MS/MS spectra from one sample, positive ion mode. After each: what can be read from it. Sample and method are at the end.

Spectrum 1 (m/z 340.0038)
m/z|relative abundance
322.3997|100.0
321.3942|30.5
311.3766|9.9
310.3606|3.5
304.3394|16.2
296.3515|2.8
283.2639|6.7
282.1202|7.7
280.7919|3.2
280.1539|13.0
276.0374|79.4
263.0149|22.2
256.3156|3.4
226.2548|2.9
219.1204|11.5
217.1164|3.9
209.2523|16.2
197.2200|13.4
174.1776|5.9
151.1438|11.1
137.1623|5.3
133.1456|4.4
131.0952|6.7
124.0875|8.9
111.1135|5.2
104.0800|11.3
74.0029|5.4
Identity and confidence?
Ion formula probably C14H11ClNO5S+. This scan alone may not settle the call. Some main peaks are unassigned, so the spectrum may be mixed. Observed at 53.8 min.

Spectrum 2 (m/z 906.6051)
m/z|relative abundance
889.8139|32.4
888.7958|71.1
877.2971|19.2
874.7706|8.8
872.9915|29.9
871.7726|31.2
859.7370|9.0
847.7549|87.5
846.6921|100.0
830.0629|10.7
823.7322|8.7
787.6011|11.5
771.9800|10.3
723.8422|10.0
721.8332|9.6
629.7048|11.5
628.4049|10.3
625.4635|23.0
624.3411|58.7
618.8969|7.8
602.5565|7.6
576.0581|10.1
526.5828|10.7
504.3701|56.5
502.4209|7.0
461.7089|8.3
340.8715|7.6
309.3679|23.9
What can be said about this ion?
Ion formula probably C47H89NO13P+. This scan alone may not settle the call. Some main peaks are unassigned, so the spectrum may be mixed. Observed at 53.8 min.

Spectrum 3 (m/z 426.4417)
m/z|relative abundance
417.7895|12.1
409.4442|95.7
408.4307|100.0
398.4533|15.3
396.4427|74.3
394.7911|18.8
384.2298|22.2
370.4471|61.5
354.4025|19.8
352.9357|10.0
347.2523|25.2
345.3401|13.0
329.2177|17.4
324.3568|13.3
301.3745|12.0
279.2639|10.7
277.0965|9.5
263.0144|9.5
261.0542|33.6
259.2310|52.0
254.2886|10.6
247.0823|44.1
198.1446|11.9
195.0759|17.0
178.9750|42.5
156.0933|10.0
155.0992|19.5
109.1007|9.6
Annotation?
Losses from the precursor: H2O to 408.4307. Small ions: 109.1007 C8H13+. Observed at 54.2 min.

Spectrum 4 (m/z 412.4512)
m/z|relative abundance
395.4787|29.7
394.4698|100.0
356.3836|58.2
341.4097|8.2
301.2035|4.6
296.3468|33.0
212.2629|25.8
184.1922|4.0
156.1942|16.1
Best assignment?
Ion formula C27H58NO+; adduct and structure open. This scan alone may not settle the call. Observed at 54.1 min.

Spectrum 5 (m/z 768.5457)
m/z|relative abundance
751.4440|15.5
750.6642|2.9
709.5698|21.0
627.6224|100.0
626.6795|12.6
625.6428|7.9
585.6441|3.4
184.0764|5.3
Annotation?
Ion formula probably C43H77NO8P+. What was isolated is the M+2 isotope of that ion. Observed at 54.0 min.

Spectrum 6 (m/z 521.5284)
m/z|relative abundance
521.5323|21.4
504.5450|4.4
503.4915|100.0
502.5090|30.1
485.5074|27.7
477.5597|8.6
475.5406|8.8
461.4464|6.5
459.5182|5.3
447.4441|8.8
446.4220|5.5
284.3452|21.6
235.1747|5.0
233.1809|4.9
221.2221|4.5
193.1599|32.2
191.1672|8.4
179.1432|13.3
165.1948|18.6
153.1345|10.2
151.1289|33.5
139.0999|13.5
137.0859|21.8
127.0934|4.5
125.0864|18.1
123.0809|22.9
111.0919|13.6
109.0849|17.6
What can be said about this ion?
Ion formula probably C35H69O2+. This scan alone may not settle the call. Some main peaks are unassigned, so the spectrum may be mixed. Observed at 54.2 min.

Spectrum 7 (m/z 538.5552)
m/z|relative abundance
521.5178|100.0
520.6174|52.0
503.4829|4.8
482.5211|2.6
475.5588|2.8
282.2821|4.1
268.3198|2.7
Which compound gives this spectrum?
Ion formula probably C35H72NO2+. Observed at 54.3 min.

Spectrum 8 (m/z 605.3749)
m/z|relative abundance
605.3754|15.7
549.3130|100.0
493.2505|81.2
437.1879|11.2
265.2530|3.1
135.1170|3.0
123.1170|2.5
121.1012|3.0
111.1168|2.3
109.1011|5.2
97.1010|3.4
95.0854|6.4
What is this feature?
Losses from the precursor: C4H8 to 549.3130. Candidate ion formulas, none certain: C38H54O4P+, score 0.56; C27H57O14+, score 0.21; C28H53N4O10+, score 0.18. The first would be C38H53O4P as [M+H]+. Under C38H54O4P+: main product ions: 549.3130 C34H46O4P+, 493.2505 C30H38O4P+, 437.1879 C26H30O4P+, 109.1011 C8H13+, 95.0854 C7H11+. Observed at 53.7 min.

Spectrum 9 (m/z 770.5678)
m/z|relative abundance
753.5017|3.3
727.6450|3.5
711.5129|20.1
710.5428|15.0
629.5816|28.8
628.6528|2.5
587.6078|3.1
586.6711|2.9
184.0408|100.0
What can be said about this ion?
Ion formula probably C43H81NO8P+. Observed at 53.7 min.

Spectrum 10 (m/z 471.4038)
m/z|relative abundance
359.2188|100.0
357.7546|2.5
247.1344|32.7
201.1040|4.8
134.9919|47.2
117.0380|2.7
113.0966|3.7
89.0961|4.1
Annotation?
Ion formula probably C28H55O5+. Another ion of the same compound would help confirm this. Some main peaks are unassigned, so the spectrum may be mixed. Observed at 54.2 min.

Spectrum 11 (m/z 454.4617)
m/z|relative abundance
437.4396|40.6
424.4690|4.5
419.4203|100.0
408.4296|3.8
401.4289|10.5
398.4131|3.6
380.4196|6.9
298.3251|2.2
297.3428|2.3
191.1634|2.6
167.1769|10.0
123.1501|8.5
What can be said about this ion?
Ion formula probably C29H60NO2+. Observed at 53.9 min.

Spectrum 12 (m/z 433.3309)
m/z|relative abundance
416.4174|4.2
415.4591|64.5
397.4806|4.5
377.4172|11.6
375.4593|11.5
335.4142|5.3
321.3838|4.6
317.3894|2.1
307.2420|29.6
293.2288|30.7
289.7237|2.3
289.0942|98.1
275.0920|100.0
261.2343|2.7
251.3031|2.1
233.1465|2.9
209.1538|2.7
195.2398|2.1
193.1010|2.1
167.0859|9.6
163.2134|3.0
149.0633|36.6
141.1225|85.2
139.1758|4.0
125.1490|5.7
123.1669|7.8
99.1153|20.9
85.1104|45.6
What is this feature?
Ion formula C27H45O4+; adduct and structure open. This scan alone may not settle the call. Some main peaks are unassigned, so the spectrum may be mixed. Observed at 54.0 min.

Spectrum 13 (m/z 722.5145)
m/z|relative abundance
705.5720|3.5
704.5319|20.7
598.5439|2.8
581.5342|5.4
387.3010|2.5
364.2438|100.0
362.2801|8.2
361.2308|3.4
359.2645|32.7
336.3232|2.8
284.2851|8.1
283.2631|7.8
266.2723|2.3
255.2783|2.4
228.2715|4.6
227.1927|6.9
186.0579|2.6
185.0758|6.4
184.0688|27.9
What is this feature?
Ion formula C41H73NO7P+; adduct and structure open. This scan alone may not settle the call. Observed at 54.1 min.

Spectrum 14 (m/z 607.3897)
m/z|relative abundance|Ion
607.3917|3.9|C38H56O4P+ (precursor)
551.3290|31.1|C34H48O4P+
495.2657|100.0|C30H40O4P+
439.2031|54.1|C26H32O4P+
383.1408|8.3|C22H24O4P+
109.1011|2.8|
95.0853|3.3|
Identity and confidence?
C38H56O4P+; most likely C38H55O4P as [M+H]+. No structure assigned. Observed at 54.2 min.
Possible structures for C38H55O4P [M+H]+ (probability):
- CC(C)(C)c1ccc(OP(=O)(Oc2ccc(C(C)(C)C)cc2C(C)(C)C)Oc2ccc(C(C)(C)C)cc2C(C)(C)C)cc1 (in silico), p=16%
- (2-tert-butylphenyl) bis(2,4-ditert-butylphenyl) phosphate, CC(C)(C)c1ccc(OP(=O)(Oc2ccccc2C(C)(C)C)Oc2ccc(C(C)(C)C)cc2C(C)(C)C)c(C(C)(C)C)c1, p=4%
- other, p=80%

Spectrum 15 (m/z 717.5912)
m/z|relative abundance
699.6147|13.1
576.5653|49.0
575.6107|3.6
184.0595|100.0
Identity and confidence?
Ion formula probably C40H82N2O6P+. This scan alone may not settle the call. Observed at 53.4 min.

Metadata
Organism or sample type: Homo sapiens
Mass spectrometer: LTQ Orbitrap Velos
Method: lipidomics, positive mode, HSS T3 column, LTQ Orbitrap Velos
Time: 24 h
Extract: MPLEx chloroform phase (lipids)
Material: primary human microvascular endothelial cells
Treatment: mock infection
Project: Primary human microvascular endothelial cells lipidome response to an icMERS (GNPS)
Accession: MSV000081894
